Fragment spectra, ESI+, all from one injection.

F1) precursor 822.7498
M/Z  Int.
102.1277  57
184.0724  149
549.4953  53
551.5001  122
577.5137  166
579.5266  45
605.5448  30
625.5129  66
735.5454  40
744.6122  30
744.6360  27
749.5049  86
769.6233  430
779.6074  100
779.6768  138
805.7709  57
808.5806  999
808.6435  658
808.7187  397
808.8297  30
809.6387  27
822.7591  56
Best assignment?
Ion formula probably C51H100NO6+. Some main peaks are unassigned, so the spectrum may be mixed. Observed at 9.6 min.

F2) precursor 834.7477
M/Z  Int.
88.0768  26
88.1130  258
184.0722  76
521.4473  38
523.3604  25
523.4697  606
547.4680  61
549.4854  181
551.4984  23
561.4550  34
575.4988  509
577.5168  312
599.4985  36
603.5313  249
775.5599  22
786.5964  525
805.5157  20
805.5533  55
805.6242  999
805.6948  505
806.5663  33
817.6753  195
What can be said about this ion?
Ion formula C52H100NO6+; adduct and structure open. This scan alone may not settle the call. Observed at 9.7 min.

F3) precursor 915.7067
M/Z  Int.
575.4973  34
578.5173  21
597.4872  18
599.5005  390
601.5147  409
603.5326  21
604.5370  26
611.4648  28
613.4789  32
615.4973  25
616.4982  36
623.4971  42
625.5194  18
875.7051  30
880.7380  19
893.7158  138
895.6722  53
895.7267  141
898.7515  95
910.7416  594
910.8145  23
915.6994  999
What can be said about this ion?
Ion formula probably C57H96NaO7+. This ion alone may not settle the call. Observed at 9.7 min.

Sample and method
Sample metadata: run type: pooled QC
Data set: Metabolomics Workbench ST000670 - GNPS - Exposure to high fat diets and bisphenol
